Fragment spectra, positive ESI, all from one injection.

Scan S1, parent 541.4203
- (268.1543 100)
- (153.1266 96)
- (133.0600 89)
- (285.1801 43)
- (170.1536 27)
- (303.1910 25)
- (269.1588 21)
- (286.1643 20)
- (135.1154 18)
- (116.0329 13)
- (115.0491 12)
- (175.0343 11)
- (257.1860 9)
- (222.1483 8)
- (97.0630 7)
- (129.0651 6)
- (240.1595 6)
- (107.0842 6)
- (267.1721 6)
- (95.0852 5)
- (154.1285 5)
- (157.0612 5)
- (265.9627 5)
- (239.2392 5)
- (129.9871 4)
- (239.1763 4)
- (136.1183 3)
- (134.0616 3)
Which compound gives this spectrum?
C30H57N2O6+; most likely C30H56N2O6 as [M+H]+. No structure assigned. tR 876 s.
Candidates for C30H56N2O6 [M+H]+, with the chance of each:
0.15 CCCCCCCCCCCCCCCC(=O)OC(CCCCCCC)CC(=O)NC(CC(N)=O)C(=O)O (in silico)
0.85 not listed
Fragment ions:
95.0852 = C7H11+
97.0630 = C6H9O+
107.0842 = C8H11+
115.0491 = C4H7N2O2+
116.0329 = C4H6NO3+
129.0651 = C5H9N2O2+
133.0600 = C4H9N2O3+
135.1154 = C10H15+
153.1266 = C10H17O+
157.0612 = C6H9N2O3+
170.1536 = C10H20NO+
175.0343 = C5H7N2O5+
222.1483 = C13H20NO2+
240.1595 = C13H22NO3+
267.1721 = C19H23O+
268.1543 = C14H22NO4+
286.1643 = C14H24NO5+
303.1910 = C14H27N2O5+

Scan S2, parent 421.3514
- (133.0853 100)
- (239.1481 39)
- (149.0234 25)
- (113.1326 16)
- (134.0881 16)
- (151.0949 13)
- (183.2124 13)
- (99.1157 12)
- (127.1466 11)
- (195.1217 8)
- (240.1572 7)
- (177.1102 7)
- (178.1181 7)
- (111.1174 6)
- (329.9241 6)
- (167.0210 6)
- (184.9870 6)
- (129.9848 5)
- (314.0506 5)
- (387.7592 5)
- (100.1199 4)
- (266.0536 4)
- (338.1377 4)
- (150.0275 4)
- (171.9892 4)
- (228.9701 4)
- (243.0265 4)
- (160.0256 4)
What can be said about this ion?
C23H49O6+; most likely C23H48O6 as [M+H]+. No structure assigned. Likely class: Organooxygen compounds. tR 723 s.
Candidates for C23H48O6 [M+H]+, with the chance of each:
0.38 2-[2-[2-[2-(2-tridecoxyethoxy)ethoxy]ethoxy]ethoxy]ethanol, CCCCCCCCCCCCCOCCOCCOCCOCCOCCO
0.04 CCCCCCCC(CCCCC)OCCOCCOCCOCCOCCO
0.58 not listed
Fragment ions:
99.1157 = C7H15+
111.1174 = C8H15+
113.1326 = C8H17+
127.1466 = C9H19+
151.0949 = C6H15O4+
195.1217 = C8H19O5+
239.1481 = C10H23O6+

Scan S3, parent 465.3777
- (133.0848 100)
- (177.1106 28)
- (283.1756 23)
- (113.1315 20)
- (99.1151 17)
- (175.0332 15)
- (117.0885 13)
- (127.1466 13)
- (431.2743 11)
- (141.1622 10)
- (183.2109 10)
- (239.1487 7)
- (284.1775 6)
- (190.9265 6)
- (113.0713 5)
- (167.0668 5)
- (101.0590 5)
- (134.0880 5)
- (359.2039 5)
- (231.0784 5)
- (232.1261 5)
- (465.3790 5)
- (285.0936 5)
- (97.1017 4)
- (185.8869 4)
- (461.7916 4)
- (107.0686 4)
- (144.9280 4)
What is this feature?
Best ion formula, uncertain: C25H53O7+. tR 722 s.
Candidates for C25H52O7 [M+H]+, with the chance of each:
0.21 CCCCCCCCCCCCCOCCOCCOCCOCCOCCOCCO
0.04 CCCCCCCCCCCCCCOCCOCCOCCOCCOCC(O)CO
0.04 CC(C)CCCCCCCCCCOCCOCCOCCOCCOCCOCCO
0.71 not listed
Fragment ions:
97.1017 = C7H13+
99.1151 = C7H15+
101.0590 = C5H9O2+
113.1315 = C8H17+
117.0885 = C6H13O2+
127.1466 = C9H19+
141.1622 = C10H21+
183.2109 = C13H27+
239.1487 = C10H23O6+
283.1756 = C12H27O7+
465.3790 = precursor

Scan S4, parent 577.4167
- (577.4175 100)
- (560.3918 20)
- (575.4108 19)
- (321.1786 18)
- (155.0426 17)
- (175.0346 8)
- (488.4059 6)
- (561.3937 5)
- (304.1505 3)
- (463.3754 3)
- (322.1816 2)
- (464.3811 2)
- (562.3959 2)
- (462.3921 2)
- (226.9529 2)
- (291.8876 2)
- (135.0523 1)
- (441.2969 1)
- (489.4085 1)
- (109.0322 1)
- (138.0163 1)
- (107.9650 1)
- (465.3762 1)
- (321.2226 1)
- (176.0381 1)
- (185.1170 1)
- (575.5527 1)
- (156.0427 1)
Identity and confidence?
C31H58N2NaO6+; most likely C31H58N2O6 as [M+Na]+. No structure assigned. tR 892 s.
Fragment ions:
135.0523 = C5H8N2NaO+
185.1170 = C10H17O3+
321.1786 = C15H26N2NaO4+
321.2226 = C16H33O6+
441.2969 = C23H41N2O6+
560.3918 = C31H55NNaO6+
577.4175 = precursor

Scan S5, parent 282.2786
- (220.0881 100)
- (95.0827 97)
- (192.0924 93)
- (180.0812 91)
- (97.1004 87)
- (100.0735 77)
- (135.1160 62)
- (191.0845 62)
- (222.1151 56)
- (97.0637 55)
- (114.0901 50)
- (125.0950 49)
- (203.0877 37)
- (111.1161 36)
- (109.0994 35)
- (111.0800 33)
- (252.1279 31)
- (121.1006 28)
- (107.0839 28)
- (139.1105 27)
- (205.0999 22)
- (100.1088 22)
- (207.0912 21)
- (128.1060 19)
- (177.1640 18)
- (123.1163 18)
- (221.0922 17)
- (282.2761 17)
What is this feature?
Best ion formula, uncertain: C18H36NO+. Much of the strong signal is not assigned to this ion. tR 762 s.

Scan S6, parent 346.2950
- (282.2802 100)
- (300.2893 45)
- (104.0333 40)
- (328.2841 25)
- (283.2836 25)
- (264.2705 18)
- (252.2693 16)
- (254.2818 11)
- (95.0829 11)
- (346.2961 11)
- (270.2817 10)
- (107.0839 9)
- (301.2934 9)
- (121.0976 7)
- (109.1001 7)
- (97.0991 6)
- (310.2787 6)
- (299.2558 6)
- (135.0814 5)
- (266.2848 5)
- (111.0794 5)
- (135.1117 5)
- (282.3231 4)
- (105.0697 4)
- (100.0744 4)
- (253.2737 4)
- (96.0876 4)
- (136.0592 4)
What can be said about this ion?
Best ion formula, uncertain: C19H40NO4+. A better scan would help confirm this. tR 588 s.
Fragment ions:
97.0991 = C7H13+
104.0333 = C3H6NO3+
107.0839 = C8H11+
109.1001 = C8H13+
111.0794 = C7H11O+
135.0814 = C9H11O+
252.2693 = C17H34N+
254.2818 = C17H36N+
266.2848 = C18H36N+
282.2802 = C18H36NO+
299.2558 = C18H35O3+
300.2893 = C18H38NO2+
328.2841 = C19H38NO3+
346.2961 = precursor

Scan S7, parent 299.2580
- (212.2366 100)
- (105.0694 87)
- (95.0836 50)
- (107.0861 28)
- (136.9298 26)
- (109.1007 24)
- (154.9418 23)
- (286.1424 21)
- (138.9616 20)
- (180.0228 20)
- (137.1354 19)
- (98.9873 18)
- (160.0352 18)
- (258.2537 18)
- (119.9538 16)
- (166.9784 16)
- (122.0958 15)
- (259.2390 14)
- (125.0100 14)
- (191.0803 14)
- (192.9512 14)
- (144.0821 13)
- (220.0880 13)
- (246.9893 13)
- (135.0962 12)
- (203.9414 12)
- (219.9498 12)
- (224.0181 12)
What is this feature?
Best ion formula, uncertain: C18H35O3+. A better scan would help confirm this. Much of the strong signal is not assigned to this ion. tR 588 s.

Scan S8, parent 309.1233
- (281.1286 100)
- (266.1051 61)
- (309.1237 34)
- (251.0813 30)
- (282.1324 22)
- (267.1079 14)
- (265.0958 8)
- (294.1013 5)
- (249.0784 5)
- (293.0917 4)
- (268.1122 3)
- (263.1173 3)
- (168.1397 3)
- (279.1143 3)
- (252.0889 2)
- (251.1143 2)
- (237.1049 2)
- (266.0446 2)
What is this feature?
Mass differences fit CO to 281.1286. Formula candidates: C18H17N2O3+ (67% of fragment height); C15H21N2O3S+ (73% of fragment height). If right, neutral C18H16N2O3, [M+H]+. Under C18H17N2O3+: fragment formulas: 281.1286 C17H17N2O2+, 265.0958 C16H13N2O2+, 251.0813 C15H11N2O2+. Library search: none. tR 605 s.

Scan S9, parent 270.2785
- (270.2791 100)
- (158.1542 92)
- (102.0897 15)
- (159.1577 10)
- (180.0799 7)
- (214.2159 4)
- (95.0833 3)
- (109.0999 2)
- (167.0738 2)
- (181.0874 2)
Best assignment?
C17H36NO+; most likely C17H35NO as [M+H]+. No structure assigned. A better scan would help confirm this. tR 687 s.
Candidates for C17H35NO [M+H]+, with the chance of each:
0.12 N-octylnonanamide, CCCCCCCCNC(=O)CCCCCCCC
0.08 N-(2-ethylhexyl)-3,5,5-trimethylhexanamide, CCCCC(CC)CNC(=O)CC(C)CC(C)(C)C
0.06 7-methyl-N-octyloctanamide, CCCCCCCCNC(=O)CCCCCC(C)C
0.74 not listed
Fragment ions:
102.0897 = C5H12NO+
158.1542 = C9H20NO+
214.2159 = C13H28NO+
270.2791 = precursor

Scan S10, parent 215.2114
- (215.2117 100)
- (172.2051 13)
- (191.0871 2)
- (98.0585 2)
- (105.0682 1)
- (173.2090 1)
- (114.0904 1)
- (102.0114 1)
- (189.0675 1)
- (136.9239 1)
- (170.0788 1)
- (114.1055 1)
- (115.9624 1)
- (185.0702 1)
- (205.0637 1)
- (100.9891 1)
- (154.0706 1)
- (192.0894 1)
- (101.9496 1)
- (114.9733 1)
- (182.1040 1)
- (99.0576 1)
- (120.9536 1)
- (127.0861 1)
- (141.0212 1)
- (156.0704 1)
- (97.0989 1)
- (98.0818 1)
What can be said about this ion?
Mass differences fit HNCO to 172.2051. By mass alone: 172.2051 C11H26N+, 97.0989 C7H13+. Formula: undetermined. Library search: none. tR 566 s.

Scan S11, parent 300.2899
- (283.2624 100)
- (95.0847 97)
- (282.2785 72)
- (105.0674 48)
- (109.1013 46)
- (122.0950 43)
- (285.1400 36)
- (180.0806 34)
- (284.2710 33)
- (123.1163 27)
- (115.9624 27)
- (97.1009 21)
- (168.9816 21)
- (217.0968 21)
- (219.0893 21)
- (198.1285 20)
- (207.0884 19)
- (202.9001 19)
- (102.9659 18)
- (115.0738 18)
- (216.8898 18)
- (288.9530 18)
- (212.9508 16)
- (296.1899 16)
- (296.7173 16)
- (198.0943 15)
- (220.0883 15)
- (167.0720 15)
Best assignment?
Best ion formula, uncertain: C18H38NO2+. Much of the strong signal is not assigned to this ion. tR 721 s.

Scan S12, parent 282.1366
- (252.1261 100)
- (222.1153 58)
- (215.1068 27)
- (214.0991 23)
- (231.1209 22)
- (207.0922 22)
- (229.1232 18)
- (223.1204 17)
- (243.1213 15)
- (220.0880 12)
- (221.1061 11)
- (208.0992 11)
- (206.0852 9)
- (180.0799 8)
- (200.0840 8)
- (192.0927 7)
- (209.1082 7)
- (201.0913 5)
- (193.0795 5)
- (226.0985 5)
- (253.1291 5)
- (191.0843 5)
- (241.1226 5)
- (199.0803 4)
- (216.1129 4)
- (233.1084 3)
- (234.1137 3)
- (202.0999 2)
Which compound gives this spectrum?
Mass differences fit CH2O to 252.1261, C2H4O2 to 222.1153. Formula: undetermined. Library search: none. tR 752 s.

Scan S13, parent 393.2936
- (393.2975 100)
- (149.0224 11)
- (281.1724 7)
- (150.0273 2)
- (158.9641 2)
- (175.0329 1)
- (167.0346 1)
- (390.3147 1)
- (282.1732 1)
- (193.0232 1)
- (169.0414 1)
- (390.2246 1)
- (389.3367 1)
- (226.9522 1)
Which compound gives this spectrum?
Best ion formula, uncertain: C24H41O4+. A better scan would help confirm this. tR 893 s.
Fragment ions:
149.0224 = C8H5O3+
167.0346 = C8H7O4+
281.1724 = C16H25O4+
393.2975 = precursor

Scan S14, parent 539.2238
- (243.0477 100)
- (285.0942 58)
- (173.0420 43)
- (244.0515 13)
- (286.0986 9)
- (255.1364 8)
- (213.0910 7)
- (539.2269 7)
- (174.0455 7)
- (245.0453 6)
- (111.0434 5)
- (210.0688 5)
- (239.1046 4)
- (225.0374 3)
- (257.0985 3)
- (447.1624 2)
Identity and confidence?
Best ion formula, uncertain: C34H35O4S+. tR 717 s.
Fragment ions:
111.0434 = C6H7O2+
173.0420 = C11H9S+
239.1046 = C16H15O2+
243.0477 = C14H11O2S+
255.1364 = C17H19O2+
285.0942 = C17H17O2S+
539.2269 = precursor

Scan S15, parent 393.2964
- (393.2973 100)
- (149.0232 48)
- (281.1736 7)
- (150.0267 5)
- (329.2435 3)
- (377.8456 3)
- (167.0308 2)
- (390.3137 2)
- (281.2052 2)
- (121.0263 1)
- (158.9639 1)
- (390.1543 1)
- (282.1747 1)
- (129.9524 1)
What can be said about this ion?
C22H42NaO4+; most likely C22H42O4 as [M+Na]+. No structure assigned. tR 864 s.

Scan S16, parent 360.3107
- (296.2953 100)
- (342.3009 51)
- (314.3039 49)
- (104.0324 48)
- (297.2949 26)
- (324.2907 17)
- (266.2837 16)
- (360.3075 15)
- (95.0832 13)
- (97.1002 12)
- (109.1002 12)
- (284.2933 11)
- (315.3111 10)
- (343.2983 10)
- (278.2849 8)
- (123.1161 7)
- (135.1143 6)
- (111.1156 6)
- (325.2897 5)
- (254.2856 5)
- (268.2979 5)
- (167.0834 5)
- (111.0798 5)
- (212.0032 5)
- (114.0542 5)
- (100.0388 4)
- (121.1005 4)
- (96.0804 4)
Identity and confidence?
C20H42NO4+; most likely C20H41NO4 as [M+H]+. No structure assigned. Likely class: Fatty Acyls. tR 619 s.
Fragment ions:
95.0832 = C7H11+
96.0804 = C6H10N+
97.1002 = C7H13+
100.0388 = C4H6NO2+
104.0324 = C3H6NO3+
109.1002 = C8H13+
111.0798 = C7H11O+
111.1156 = C8H15+
114.0542 = C5H8NO2+
121.1005 = C9H13+
123.1161 = C9H15+
135.1143 = C10H15+
254.2856 = C17H36N+
266.2837 = C18H36N+
268.2979 = C18H38N+
278.2849 = C19H36N+
284.2933 = C18H38NO+
296.2953 = C19H38NO+
314.3039 = C19H40NO2+
324.2907 = C20H38NO2+
342.3009 = C20H40NO3+
360.3075 = precursor

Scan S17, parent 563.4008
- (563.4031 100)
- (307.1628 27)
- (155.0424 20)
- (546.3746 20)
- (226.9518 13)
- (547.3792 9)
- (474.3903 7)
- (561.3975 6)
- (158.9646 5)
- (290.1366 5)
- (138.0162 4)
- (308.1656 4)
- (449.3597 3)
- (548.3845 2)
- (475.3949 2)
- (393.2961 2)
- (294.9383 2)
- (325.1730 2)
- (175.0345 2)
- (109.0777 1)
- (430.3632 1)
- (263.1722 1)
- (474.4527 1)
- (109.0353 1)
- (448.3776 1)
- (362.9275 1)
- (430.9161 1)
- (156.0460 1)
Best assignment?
Best ion formula, uncertain: C30H56N2NaO6+. tR 875 s.
Candidates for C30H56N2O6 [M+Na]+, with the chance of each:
0.13 CCCCCCCCCCCCCCCC(=O)OC(CCCCCCC)CC(=O)NC(CC(N)=O)C(=O)O (in silico)
0.87 not listed
Fragment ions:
109.0353 = C3H6N2NaO+
546.3746 = C30H53NNaO6+
563.4031 = precursor

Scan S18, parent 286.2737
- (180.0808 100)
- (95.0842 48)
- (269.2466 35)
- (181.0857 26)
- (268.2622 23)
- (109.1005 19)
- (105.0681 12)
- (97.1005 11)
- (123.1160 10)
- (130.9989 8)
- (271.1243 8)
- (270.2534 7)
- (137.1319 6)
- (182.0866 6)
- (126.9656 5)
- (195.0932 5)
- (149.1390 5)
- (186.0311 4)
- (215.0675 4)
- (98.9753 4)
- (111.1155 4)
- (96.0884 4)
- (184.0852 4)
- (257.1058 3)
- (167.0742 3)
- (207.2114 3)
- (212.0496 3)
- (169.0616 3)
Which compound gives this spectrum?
Best ion formula, uncertain: C17H36NO2+. tR 674 s.
Fragment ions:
95.0842 = C7H11+
97.1005 = C7H13+
105.0681 = C8H9+
109.1005 = C8H13+
123.1160 = C9H15+
137.1319 = C10H17+
268.2622 = C17H34NO+
269.2466 = C17H33O2+

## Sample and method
Organism: Photorhabdus or Xenorhabdus
Mass spectrometer: impact
Preparation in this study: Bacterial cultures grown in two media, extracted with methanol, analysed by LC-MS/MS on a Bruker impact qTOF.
Sample: material: bacterial culture extract; method: Bruker impact qTOF LC-MS/MS; extract: methanol
Title: PhotoXeno Thai screen
Keywords: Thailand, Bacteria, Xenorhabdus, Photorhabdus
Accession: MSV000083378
